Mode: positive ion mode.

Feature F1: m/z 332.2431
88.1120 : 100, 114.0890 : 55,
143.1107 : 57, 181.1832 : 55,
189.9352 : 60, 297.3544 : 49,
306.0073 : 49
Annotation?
Ion formula probably C17H34NO5+. A better scan would help confirm this. Much of the strong signal is not assigned to this ion. The spectrum may be mixed. Retention time: 6.4 min. CE 30.

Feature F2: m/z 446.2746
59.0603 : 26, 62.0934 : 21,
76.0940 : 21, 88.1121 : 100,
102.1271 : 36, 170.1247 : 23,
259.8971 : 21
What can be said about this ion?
Fragments with one fitting formula: 102.1271 C6H16N+, 88.1121 C5H14N+, 59.0603 C2H7N2+. The spectrum may be mixed. Retention time: 6.4 min. CE 30.

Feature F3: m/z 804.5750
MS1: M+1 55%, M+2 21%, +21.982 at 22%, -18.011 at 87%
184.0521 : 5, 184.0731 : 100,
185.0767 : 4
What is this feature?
Ion C43H83NO10P+, likely [M+H]+ of C43H82NO10P; structure open. Estimated probability 0.71. Retention time: 6.4 min. CE 30.
Peaks: 184.0731: C5H15NO4P+

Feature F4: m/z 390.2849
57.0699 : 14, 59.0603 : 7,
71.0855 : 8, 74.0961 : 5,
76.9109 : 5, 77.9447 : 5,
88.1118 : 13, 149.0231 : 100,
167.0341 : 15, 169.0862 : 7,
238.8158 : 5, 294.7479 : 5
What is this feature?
Ion formula probably C20H40NO6+. Another ion of the same compound would help confirm this. Estimated probability 0.88. The spectrum may be mixed. Retention time: 6.4 min. CE 30.
Peaks: 169.0862: C9H13O3+ | 167.0341: C8H7O4+ | 149.0231: C8H5O3+ | 88.1118: C5H14N+ | 74.0961: C4H12N+ | 71.0855: C5H11+ | 57.0699: C4H9+

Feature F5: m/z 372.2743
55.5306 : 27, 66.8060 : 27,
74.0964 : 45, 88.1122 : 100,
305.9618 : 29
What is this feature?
Ion formula probably C20H38NO5+. Estimated probability 0.89. The spectrum may be mixed. Retention time: 6.4 min. CE 30.
Candidates for C20H34O5 [M+NH4]+, with the chance of each: PGD1, CCCCCC(O)C=CC1C(=O)CC(O)C1CCCCCCC(=O)O: 0.19 | none of these: 0.81
Peaks: 88.1122: C5H14N+ | 74.0964: C4H12N+

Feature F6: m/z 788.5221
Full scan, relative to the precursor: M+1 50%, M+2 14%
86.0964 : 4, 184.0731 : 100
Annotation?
Ion formula probably C45H75NO8P+. Likely class: Glycerophospholipids. Estimated probability 0.82. Retention time: 6.4 min. CE 30.
Peaks: 184.0731: C5H15NO4P+ | 86.0964: C5H12N+

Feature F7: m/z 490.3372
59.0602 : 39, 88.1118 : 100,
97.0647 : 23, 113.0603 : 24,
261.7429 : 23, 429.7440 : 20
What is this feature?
Fragments with one fitting formula: 97.0647 C6H9O+, 88.1118 C5H14N+, 59.0602 C2H7N2+. The spectrum may be mixed. Retention time: 6.4 min. CE 30.

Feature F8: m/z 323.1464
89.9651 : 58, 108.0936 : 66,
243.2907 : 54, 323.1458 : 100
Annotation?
Ion formula probably C15H24NaO6+. Another ion of the same compound would help confirm this. The spectrum may be mixed. Retention time: 6.4 min. CE 30.

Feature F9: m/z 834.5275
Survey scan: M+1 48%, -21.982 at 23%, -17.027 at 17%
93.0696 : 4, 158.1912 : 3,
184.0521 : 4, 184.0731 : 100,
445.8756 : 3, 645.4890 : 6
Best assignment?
Ion formula probably C46H77NO10P+. Estimated probability 0.72. Retention time: 6.4 min. CE 30.
Peaks: 184.0731: C5H15NO4P+

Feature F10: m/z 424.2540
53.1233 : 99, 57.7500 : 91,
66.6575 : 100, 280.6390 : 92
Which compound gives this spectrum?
Ion formula probably C19H38NO9+. Another ion of the same compound would help confirm this. Much of the strong signal is not assigned to this ion. The spectrum may be mixed. Retention time: 6.4 min. CE 30.

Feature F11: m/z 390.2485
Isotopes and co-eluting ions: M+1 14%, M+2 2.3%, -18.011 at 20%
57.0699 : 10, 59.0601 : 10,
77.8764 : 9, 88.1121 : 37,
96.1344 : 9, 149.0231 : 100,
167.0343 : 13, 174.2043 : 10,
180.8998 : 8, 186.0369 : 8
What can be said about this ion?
Fragments with one fitting formula: 88.1121 C5H14N+, 59.0601 C2H7N2+, 57.0699 C4H9+. Retention time: 6.4 min. CE 30.

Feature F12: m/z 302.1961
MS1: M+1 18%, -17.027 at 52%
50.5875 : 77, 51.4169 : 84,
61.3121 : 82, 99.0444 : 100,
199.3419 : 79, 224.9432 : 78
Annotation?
Composition C15H28NO5+; not identified further. A better scan would help confirm this. Much of the strong signal is not assigned to this ion. Retention time: 6.4 min. CE 30.

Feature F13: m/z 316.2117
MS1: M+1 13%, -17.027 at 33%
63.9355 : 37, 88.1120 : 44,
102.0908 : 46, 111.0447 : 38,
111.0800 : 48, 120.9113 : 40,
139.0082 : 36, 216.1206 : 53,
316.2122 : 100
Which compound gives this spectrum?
Ion formula probably C16H30NO5+. A better scan would help confirm this. Estimated probability 0.83. Retention time: 6.4 min. CE 30.
Peaks: 316.2122: precursor | 111.0800: C7H11O+ | 111.0447: C6H7O2+ | 102.0908: C5H12NO+ | 88.1120: C5H14N+

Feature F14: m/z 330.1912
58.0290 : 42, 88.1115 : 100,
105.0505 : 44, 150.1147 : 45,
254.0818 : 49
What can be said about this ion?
Composition C16H28NO6+; not identified further. A better scan would help confirm this. Estimated probability 0.95. The spectrum may be mixed. Retention time: 6.4 min. CE 30.
Peaks: 88.1115: C5H14N+ | 58.0290: C2H4NO+

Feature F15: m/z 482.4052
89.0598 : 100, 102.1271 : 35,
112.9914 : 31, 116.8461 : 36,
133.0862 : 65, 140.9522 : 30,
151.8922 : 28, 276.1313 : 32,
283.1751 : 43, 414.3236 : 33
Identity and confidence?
Composition C25H56NO7+; not identified further. Likely class: Organooxygen compounds. A better scan would help confirm this. Estimated probability 0.96. The spectrum may be mixed. Retention time: 6.4 min. CE 30.
Peaks: 283.1751: C12H27O7+

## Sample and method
Sample origin: Caenorhabditis elegans
Acquired on: Thermo Orbitrap ID-X Tribrid
Medium: NGM plates with OP50, 51 mM NaCl
Genotype: osm-8(dr170) mutant
Time: day 1 adult
Method: positive mode lipidomics, C18
Material: whole worms (day 1 adults)
This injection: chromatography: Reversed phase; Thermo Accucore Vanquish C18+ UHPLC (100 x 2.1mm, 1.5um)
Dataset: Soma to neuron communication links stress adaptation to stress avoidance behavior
